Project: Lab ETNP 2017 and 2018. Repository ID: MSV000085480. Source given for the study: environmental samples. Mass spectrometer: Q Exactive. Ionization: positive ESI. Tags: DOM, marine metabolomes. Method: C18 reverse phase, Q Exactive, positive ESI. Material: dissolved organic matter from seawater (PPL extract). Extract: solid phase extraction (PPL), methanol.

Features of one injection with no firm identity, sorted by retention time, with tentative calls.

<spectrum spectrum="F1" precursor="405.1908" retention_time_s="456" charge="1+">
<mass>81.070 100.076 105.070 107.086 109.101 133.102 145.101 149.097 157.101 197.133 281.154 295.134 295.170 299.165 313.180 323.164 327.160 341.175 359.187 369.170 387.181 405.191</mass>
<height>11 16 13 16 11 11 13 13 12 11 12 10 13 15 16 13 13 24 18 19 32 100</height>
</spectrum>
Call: C22H29O7+; most likely C22H28O7 as [M+H]+. No structure assigned.
Peak formulas, by exact mass: m/z 81.070 C6H9+; m/z 105.070 C8H9+; m/z 107.086 C8H11+; m/z 109.101 C8H13+; m/z 133.102 C10H13+; m/z 145.101 C11H13+; m/z 149.097 C10H13O+; m/z 157.101 C12H13+; m/z 197.133 C15H17+; m/z 281.154 C19H21O2+; m/z 295.170 C20H23O2+; m/z 299.165 C19H23O3+; m/z 313.180 C20H25O3+ (loss of C2H4O4); m/z 323.164 C21H23O3+ (loss of CH6O4); m/z 327.160 C20H23O4+ (loss of C2H6O3); m/z 341.175 C21H25O4+ (loss of CH2O2 + H2O); m/z 359.187 C21H27O5+ (loss of CH2O2); m/z 369.170 C22H25O5+ (loss of 2 H2O); m/z 387.181 C22H27O6+ (loss of H2O); m/z 405.191 C22H29O7+ precursor

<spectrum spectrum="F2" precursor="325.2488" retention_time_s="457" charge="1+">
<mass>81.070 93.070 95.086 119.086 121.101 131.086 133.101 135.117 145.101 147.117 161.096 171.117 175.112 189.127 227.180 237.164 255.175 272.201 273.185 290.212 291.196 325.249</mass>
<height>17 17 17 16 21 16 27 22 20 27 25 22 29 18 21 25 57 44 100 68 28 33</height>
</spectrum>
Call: C18H33N2O3+; most likely C18H32N2O3 as [M+H]+. No structure assigned. This scan alone may not settle the call.
Peak formulas, by exact mass: m/z 81.070 C6H9+; m/z 93.070 C7H9+; m/z 95.086 C7H11+; m/z 119.086 C9H11+; m/z 121.101 C9H13+; m/z 131.086 C10H11+; m/z 133.101 C10H13+; m/z 135.117 C10H15+; m/z 145.101 C11H13+; m/z 147.117 C11H15+; m/z 161.096 C11H13O+; m/z 171.117 C13H15+; m/z 175.112 C12H15O+; m/z 227.180 C17H23+ (loss of CH10N2O3); m/z 272.201 C18H26NO+ (loss of 2 H2O + NH3); m/z 290.212 C18H28NO2+ (loss of H2O + NH3); m/z 325.249 C18H33N2O3+ precursor

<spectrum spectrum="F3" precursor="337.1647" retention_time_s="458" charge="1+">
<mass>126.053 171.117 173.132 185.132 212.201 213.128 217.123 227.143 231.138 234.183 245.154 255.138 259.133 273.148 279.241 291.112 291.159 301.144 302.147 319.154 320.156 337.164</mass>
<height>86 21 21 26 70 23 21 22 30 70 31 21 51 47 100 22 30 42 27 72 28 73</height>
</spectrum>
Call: Ion formula probably C18H25O6+.
Peak formulas, by exact mass: m/z 171.117 C13H15+; m/z 173.132 C13H17+; m/z 185.132 C14H17+; m/z 213.128 C15H17O+; m/z 217.123 C14H17O2+; m/z 227.143 C16H19O+; m/z 231.138 C15H19O2+; m/z 245.154 C16H21O2+ (loss of C2H4O4); m/z 255.138 C17H19O2+ (loss of CH6O4); m/z 259.133 C16H19O3+ (loss of C2H6O3); m/z 273.148 C17H21O3+ (loss of CH2O2 + H2O); m/z 291.159 C17H23O4+ (loss of CH2O2); m/z 301.144 C18H21O4+ (loss of 2 H2O); m/z 319.154 C18H23O5+ (loss of H2O); m/z 337.164 C18H25O6+ precursor

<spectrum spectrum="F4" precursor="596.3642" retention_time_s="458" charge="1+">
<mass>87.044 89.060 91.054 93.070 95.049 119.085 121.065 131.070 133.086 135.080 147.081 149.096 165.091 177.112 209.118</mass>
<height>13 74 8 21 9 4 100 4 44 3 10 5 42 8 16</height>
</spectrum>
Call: Likely OCCOCCOCCOCCOCCOCCOCCOCCOCCOCCOCCOc1ccccc1 (C28H50O12, [M+NH4]+).
Candidates for C28H50O12 [M+NH4]+, with the chance of each: OCCOCCOCCOCCOCCOCCOCCOCCOCCOCCOCCOc1ccccc1 0.77; other 0.23
Peak formulas, by exact mass: m/z 87.044 C4H7O2+; m/z 89.060 C4H9O2+ (*CCOCCO); m/z 91.054 C7H7+; m/z 93.070 C7H9+; m/z 95.049 C6H7O+ (*Oc1ccccc1); m/z 119.085 C9H11+; m/z 121.065 C8H9O+ (*CCOc1ccccc1); m/z 131.070 C6H11O3+; m/z 133.086 C6H13O3+ (*CCOCCOCCO); m/z 147.081 C10H11O+; m/z 149.096 C10H13O+; m/z 165.091 C10H13O2+ (*CCOCCOc1ccccc1); m/z 177.112 C8H17O4+ (*CCOCCOCCOCCO); m/z 209.118 C12H17O3+ (*CCOCCOCCOc1ccccc1)

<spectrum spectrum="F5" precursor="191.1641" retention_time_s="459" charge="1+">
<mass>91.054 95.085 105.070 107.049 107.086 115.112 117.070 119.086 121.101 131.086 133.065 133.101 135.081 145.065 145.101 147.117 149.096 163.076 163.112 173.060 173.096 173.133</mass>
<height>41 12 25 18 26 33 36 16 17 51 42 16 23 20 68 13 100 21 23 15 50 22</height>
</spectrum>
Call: C10H23O3+; most likely C10H22O3 as [M+H]+. No structure assigned. Some main peaks are unassigned, so the spectrum may be mixed.

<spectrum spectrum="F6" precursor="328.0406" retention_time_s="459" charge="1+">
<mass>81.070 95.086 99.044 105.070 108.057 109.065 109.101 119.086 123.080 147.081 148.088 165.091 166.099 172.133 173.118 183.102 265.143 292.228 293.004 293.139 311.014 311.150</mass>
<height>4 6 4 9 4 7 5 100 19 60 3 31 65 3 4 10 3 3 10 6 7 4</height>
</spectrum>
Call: Candidate ion formulas, none certain: C14H15ClNO4S+ (score 0.38, explains 86%). Mass differences fit H2O + NH3 to 293.004. Small ions: 123.080 C8H11O+, 119.086 C9H11+, 109.065 C7H9O+, 105.070 C8H9+, 95.086 C7H11+.

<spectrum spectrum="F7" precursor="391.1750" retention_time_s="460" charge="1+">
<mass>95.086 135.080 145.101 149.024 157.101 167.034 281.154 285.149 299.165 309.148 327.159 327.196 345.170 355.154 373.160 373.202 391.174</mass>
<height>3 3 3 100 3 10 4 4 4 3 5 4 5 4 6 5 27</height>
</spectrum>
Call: C21H27O7+; most likely C21H26O7 as [M+H]+. No structure assigned.
Peak formulas, by exact mass: m/z 149.024 C8H5O3+; m/z 167.034 C8H7O4+; m/z 327.159 C20H23O4+ (loss of CH2O2 + H2O); m/z 345.170 C20H25O5+ (loss of CH2O2); m/z 355.154 C21H23O5+ (loss of 2 H2O); m/z 391.174 C21H27O7+ precursor

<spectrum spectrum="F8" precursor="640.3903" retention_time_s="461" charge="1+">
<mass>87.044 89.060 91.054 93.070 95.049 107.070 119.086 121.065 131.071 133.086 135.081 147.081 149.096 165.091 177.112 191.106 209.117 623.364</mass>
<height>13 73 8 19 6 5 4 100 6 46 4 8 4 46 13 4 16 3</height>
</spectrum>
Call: Likely OCCOCCOCCOCCOCCOCCOCCOCCOCCOCCOCCOCCOc1ccccc1 (C30H54O13, [M+NH4]+). Likely class: Phenol ethers.
Candidates for C30H54O13 [M+NH4]+, with the chance of each: OCCOCCOCCOCCOCCOCCOCCOCCOCCOCCOCCOCCOc1ccccc1 0.75; other 0.25
Peak formulas, by exact mass: m/z 87.044 C4H7O2+; m/z 89.060 C4H9O2+ (*CCOCCO); m/z 91.054 C7H7+; m/z 93.070 C7H9+; m/z 95.049 C6H7O+ (*Oc1ccccc1); m/z 107.070 C4H11O3+ (*OCCOCCO); m/z 121.065 C8H9O+ (*CCOc1ccccc1); m/z 131.071 C6H11O3+; m/z 133.086 C6H13O3+ (*CCOCCOCCO); m/z 135.081 C9H11O+; m/z 147.081 C10H11O+; m/z 165.091 C10H13O2+ (*CCOCCOc1ccccc1); m/z 177.112 C8H17O4+ (*CCOCCOCCOCCO); m/z 191.106 C12H15O2+; m/z 209.117 C12H17O3+ (*CCOCCOCCOc1ccccc1)

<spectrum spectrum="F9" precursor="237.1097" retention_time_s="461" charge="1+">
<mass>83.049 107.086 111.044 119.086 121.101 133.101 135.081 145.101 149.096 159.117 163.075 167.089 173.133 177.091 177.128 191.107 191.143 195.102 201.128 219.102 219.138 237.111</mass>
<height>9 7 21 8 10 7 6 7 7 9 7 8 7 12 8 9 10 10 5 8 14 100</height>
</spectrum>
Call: C11H18NaO4+; most likely C11H18O4 as [M+Na]+. No structure assigned. This scan alone may not settle the call.
Peak formulas, by exact mass: m/z 83.049 C5H7O+; m/z 107.086 C8H11+; m/z 111.044 C6H7O2+; m/z 119.086 C9H11+; m/z 121.101 C9H13+; m/z 133.101 C10H13+; m/z 135.081 C9H11O+; m/z 145.101 C11H13+ (loss of H5NaO4); m/z 149.096 C10H13O+ (loss of CH5NaO3); m/z 163.075 C10H11O2+ (loss of CH7NaO2); m/z 177.091 C11H13O2+ (loss of H5NaO2); m/z 195.102 C11H15O3+ (loss of H3NaO); m/z 237.111 C11H18NaO4+ precursor

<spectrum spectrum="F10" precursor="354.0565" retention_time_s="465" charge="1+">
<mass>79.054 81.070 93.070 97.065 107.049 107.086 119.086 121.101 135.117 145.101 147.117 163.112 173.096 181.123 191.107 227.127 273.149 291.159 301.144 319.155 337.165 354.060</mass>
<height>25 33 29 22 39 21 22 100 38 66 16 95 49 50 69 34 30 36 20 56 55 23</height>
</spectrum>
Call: Candidate ion formulas, none certain: C9H18NNaO10P+ (score 0.35, explains 66%); C16H17ClNO4S+ (score 0.09, explains 72%). Small ions: 147.117 C11H15+, 145.101 C11H13+, 135.117 C10H15+, 121.101 C9H13+, 119.086 C9H11+, 107.086 C8H11+, 107.049 C7H7O+, 97.065 C6H9O+, 93.070 C7H9+, 81.070 C6H9+, 79.054 C6H7+.

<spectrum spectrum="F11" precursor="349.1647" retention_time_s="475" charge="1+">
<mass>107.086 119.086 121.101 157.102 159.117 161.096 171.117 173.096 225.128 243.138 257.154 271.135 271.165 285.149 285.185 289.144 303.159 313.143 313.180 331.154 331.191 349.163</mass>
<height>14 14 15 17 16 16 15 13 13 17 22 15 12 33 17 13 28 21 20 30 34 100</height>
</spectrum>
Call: C19H25O6+; most likely C19H24O6 as [M+H]+. No structure assigned.
Peak formulas, by exact mass: m/z 107.086 C8H11+; m/z 119.086 C9H11+; m/z 121.101 C9H13+; m/z 157.102 C12H13+; m/z 159.117 C12H15+; m/z 161.096 C11H13O+; m/z 171.117 C13H15+; m/z 173.096 C12H13O+; m/z 225.128 C16H17O+; m/z 243.138 C16H19O2+; m/z 257.154 C17H21O2+ (loss of C2H4O4); m/z 285.149 C18H21O3+ (loss of CH2O2 + H2O); m/z 289.144 C17H21O4+ (loss of C2H4O2); m/z 303.159 C18H23O4+ (loss of CH2O2); m/z 313.143 C19H21O4+ (loss of 2 H2O); m/z 331.154 C19H23O5+ (loss of H2O); m/z 349.163 C19H25O6+ precursor

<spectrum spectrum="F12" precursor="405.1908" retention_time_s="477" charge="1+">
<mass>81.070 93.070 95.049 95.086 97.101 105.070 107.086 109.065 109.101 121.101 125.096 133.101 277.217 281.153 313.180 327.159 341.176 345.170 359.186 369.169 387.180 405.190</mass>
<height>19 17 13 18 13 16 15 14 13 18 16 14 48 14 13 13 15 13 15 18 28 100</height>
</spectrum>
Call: Ion formula C22H29O7+; adduct and structure open.
Peak formulas, by exact mass: m/z 81.070 C6H9+; m/z 93.070 C7H9+; m/z 95.049 C6H7O+; m/z 95.086 C7H11+; m/z 97.101 C7H13+; m/z 105.070 C8H9+; m/z 107.086 C8H11+; m/z 109.065 C7H9O+; m/z 109.101 C8H13+; m/z 121.101 C9H13+; m/z 125.096 C8H13O+; m/z 133.101 C10H13+; m/z 281.153 C19H21O2+; m/z 313.180 C20H25O3+ (loss of C2H4O4); m/z 327.159 C20H23O4+ (loss of C2H6O3); m/z 341.176 C21H25O4+ (loss of CH2O2 + H2O); m/z 345.170 C20H25O5+ (loss of C2H4O2); m/z 359.186 C21H27O5+ (loss of CH2O2); m/z 369.169 C22H25O5+ (loss of 2 H2O); m/z 387.180 C22H27O6+ (loss of H2O); m/z 405.190 C22H29O7+ precursor

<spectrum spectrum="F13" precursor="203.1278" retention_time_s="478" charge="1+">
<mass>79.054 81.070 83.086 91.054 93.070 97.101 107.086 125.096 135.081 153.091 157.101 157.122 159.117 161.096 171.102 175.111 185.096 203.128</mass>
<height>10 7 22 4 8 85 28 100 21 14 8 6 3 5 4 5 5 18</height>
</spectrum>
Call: Tentatively COC(=O)CCCCCCCC(=O)O or a related isomer (C10H18O4, [M+H]+).
Candidates for C10H18O4 [M+H]+, with the chance of each: COC(=O)CCCCCCCC(=O)O 0.38; Sebacic acid, O=C(O)CCCCCCCCC(=O)O 0.09; other 0.53
Peak formulas, by exact mass: m/z 79.054 C6H7+; m/z 81.070 C6H9+; m/z 83.086 C6H11+; m/z 93.070 C7H9+; m/z 97.101 C7H13+; m/z 107.086 C8H11+ (loss of C2H8O4); m/z 125.096 C8H13O+ (loss of C2H6O3); m/z 135.081 C9H11O+ (loss of CH8O3); m/z 153.091 C9H13O2+ (loss of CH6O2); m/z 157.122 C9H17O2+ (loss of CH2O2); m/z 203.128 C10H19O4+ precursor

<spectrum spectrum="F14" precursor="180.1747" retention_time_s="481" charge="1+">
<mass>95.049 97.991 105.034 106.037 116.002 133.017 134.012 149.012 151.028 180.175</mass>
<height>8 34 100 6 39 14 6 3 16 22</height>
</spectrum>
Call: Ion formula probably C12H22N+. This scan alone may not settle the call. Some main peaks are unassigned, so the spectrum may be mixed.

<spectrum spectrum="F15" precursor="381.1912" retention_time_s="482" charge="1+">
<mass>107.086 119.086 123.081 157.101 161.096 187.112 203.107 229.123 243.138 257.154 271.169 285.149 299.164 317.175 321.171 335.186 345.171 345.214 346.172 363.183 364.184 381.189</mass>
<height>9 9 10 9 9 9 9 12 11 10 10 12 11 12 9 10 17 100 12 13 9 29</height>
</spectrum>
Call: C20H29O7+; most likely C20H28O7 as [M+H]+. No structure assigned.

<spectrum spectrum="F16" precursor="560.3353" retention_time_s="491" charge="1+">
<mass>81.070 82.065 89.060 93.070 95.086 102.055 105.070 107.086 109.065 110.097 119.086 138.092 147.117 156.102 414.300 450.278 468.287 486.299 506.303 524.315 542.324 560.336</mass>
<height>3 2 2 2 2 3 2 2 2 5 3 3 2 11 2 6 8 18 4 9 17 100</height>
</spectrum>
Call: Candidate ion formulas, none certain: C28H51NO8P+ (score 0.86, explains 100%); C33H47NNaO5+ (score 0.10, explains 100%). The first would be C28H50NO8P as [M+H]+. Assuming C28H51NO8P+: fragments: 542.324 C28H49NO7P+, 524.315 C28H47NO6P+, 506.303 C28H45NO5P+, 486.299 C25H45NO6P+, 468.287 C25H43NO5P+, 450.278 C25H41NO4P+, 156.102 C8H14NO2+, 147.117 C11H15+, 138.092 C8H12NO+, 119.086 C9H11+, 110.097 C7H12N+, 109.065 C7H9O+, 107.086 C8H11+, 105.070 C8H9+, 102.055 C4H8NO2+, 95.086 C7H11+, 93.070 C7H9+, 82.065 C5H8N+, 81.070 C6H9+. Mass differences fit H2O to 542.324, 2 H2O to 524.315, 3 H2O to 506.303.

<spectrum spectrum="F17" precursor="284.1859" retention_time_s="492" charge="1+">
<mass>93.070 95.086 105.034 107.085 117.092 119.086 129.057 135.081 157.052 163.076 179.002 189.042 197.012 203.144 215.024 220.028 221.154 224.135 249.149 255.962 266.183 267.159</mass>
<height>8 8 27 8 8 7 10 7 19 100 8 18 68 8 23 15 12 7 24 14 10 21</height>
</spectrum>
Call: C15H26NO4+; most likely C15H22O4 as [M+NH4]+. No structure assigned.

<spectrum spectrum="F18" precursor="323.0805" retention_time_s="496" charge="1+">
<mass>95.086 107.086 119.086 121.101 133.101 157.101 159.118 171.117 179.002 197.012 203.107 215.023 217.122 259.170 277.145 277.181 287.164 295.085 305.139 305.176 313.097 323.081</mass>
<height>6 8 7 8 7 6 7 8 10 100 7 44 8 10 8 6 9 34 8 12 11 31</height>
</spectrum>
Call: Mass differences fit CO to 295.085. Small ions: 171.117 C13H15+, 157.101 C12H13+, 133.101 C10H13+, 121.101 C9H13+, 119.086 C9H11+, 107.086 C8H11+, 95.086 C7H11+.

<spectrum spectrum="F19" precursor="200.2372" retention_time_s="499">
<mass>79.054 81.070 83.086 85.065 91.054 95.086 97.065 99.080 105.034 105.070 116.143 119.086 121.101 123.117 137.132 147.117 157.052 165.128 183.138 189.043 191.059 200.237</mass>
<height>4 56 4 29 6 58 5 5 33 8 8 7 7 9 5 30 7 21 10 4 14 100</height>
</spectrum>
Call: Ion formula probably C13H30N+.

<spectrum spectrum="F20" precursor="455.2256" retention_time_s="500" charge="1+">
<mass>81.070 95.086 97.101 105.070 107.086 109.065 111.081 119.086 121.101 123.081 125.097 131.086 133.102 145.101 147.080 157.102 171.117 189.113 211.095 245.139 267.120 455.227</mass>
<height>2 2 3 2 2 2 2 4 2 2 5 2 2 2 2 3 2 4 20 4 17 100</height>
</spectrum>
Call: Ion formula probably C21H36NaO9+.
Peak formulas, by exact mass: m/z 81.070 C6H9+; m/z 95.086 C7H11+; m/z 97.101 C7H13+; m/z 105.070 C8H9+; m/z 107.086 C8H11+; m/z 109.065 C7H9O+; m/z 111.081 C7H11O+; m/z 119.086 C9H11+; m/z 121.101 C9H13+; m/z 123.081 C8H11O+; m/z 125.097 C8H13O+; m/z 131.086 C10H11+; m/z 133.102 C10H13+; m/z 145.101 C11H13+; m/z 147.080 C10H11O+; m/z 157.102 C12H13+; m/z 171.117 C13H15+; m/z 189.113 C9H17O4+; m/z 211.095 C9H16NaO4+; m/z 245.139 C12H21O5+; m/z 267.120 C12H20NaO5+; m/z 455.227 C21H36NaO9+ precursor

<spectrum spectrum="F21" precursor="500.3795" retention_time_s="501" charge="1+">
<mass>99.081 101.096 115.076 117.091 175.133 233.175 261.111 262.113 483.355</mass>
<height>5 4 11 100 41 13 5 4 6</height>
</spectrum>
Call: Likely PPG (8), CC(O)COC(C)COC(C)COC(C)COC(C)COC(C)COC(C)COC(C)CO (C24H50O9, [M+NH4]+).
Candidates for C24H50O9 [M+NH4]+, with the chance of each: PPG (8), CC(O)COC(C)COC(C)COC(C)COC(C)COC(C)COC(C)COC(C)CO 0.77; OCCCOCCCOCCCOCCCOCCCOCCCOCCCOCCCO 0.05; CC(O)COC(C)COC(C)COC(C)COCC(C)OCC(C)OCC(C)OCC(C)O 0.04; other 0.14
Peak formulas, by exact mass: m/z 99.081 C6H11O+; m/z 115.076 C6H11O2+; m/z 117.091 C6H13O2+; m/z 175.133 C9H19O3+; m/z 233.175 C12H25O4+

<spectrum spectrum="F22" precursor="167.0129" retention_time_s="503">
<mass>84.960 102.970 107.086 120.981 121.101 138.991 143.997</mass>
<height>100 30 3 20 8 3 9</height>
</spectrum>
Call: Likely inorganic or metal-containing ion.
